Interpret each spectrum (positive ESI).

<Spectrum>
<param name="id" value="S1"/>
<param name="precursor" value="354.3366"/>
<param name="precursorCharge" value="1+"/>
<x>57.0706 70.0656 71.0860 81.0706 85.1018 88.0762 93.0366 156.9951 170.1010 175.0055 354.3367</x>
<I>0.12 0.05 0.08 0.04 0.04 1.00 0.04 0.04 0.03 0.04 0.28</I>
<assignment>"C4H9+" "C4H8N+" "C5H11+" "C6H9+" "" "C4H10NO+" "" "" "" "" "C22H44NO2+ precursor"</assignment>
</Spectrum>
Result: C22H44NO2+; most likely C22H43NO2 as [M+H]+. No structure assigned. tR 6.5 min.
Structure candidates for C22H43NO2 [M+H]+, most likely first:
- 1-morpholin-4-yloctadecan-1-one, CCCCCCCCCCCCCCCCCC(=O)N1CCOCC1 (0.27)
- something else (0.73)

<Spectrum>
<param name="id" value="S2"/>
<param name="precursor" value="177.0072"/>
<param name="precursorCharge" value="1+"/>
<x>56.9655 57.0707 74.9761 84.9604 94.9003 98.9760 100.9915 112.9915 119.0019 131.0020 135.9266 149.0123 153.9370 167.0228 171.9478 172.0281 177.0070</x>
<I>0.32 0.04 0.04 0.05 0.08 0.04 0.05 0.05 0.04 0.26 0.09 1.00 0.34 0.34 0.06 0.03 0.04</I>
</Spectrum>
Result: Likely calcium adduct ion: CaC4H9O5+. tR 0.3 min.

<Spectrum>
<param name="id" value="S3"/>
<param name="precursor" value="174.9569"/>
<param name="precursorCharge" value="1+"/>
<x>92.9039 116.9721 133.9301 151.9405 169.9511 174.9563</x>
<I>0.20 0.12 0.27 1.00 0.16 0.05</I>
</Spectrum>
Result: Reads as inorganic or metal-containing ion. tR 8.3 min.

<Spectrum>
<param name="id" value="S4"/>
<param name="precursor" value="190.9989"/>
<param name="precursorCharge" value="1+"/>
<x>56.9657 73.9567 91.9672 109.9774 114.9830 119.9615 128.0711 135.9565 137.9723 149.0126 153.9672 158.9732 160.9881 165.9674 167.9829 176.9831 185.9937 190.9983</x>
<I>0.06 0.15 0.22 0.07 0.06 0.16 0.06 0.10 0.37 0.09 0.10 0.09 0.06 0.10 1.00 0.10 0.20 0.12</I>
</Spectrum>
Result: Reads as inorganic or metal-containing ion. tR 0.3 min.

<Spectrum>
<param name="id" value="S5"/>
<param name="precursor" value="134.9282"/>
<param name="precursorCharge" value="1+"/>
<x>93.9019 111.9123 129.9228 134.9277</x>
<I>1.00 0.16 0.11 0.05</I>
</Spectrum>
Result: Reads as inorganic or metal-containing ion. tR 0.3 min.

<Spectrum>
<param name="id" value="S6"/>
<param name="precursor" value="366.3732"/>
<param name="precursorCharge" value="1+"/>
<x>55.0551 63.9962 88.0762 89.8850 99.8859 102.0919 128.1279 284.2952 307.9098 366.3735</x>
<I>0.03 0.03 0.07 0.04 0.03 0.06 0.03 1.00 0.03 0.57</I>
<assignment>"" "" "C4H10NO+" "" "" "C5H12NO+" "" "C18H38NO+" "" "C24H48NO+ precursor"</assignment>
</Spectrum>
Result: Tentatively N-cyclohexyloctadecanamide, CCCCCCCCCCCCCCCCCC(=O)NC1CCCCC1 or a related isomer (C24H47NO, [M+H]+). tR 6.7 min.
Structure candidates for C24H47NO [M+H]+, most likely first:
- N-cyclohexyloctadecanamide, CCCCCCCCCCCCCCCCCC(=O)NC1CCCCC1 (0.69)
- something else (0.31)

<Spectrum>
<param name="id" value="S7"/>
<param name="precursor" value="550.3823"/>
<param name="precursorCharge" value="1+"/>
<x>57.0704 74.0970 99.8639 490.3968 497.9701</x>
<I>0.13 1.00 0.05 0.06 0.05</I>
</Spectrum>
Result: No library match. No confident formula. Low-mass fragments fit 74.0970 C4H12N+, 57.0704 C4H9+. tR 6.7 min.

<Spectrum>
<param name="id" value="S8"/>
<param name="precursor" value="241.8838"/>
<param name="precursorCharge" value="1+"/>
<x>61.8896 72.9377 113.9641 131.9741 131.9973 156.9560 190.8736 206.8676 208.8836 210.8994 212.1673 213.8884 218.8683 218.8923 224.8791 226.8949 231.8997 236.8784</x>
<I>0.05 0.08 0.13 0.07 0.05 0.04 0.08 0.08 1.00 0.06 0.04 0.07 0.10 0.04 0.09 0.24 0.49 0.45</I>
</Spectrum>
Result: Reads as inorganic or metal-containing ion. tR 8.2 min.

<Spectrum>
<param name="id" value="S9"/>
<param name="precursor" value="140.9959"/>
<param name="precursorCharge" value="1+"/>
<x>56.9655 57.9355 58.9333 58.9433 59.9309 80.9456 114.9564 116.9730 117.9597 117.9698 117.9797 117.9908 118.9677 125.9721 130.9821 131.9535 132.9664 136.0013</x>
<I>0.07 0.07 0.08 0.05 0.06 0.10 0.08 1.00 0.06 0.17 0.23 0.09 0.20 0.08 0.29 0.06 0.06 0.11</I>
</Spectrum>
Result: Reads as inorganic or metal-containing ion. tR 0.3 min.

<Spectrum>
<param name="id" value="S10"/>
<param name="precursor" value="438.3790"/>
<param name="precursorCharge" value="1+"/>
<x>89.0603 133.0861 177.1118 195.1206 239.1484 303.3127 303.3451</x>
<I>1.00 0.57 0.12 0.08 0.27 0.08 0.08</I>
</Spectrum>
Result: C23H52NO6+; most likely C23H48O6 as [M+NH4]+. No structure assigned. Likely class: Organooxygen compounds. tR 6.0 min.
Structure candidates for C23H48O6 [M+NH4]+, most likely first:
- 2-[2-[2-[2-(2-tridecoxyethoxy)ethoxy]ethoxy]ethoxy]ethanol, CCCCCCCCCCCCCOCCOCCOCCOCCOCCO (0.13)
- CCCCCCCCCCCC(C)OCCOCCOCCOCCOCCO (in silico) (0.08)
- CCCCCCCC(CCCCC)OCCOCCOCCOCCOCCO (0.03)
- something else (0.76)

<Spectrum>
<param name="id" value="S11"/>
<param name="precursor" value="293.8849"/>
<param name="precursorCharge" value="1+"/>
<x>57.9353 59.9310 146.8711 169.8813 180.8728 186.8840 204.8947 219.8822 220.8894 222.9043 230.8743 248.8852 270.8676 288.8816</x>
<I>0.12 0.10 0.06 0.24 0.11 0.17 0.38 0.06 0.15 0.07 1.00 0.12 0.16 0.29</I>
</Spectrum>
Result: Reads as inorganic or metal-containing ion. tR 8.2 min.

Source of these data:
Instrument: Q Exactive HF
Study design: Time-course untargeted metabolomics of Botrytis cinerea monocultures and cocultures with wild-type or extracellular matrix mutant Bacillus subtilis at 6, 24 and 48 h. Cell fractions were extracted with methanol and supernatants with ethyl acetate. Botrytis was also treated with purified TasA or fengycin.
Run details: run type: blank; method: C18 LC-MS positive mode, Q Exactive HF, DDA
Project: Botrytis-Bacillus - Interaction
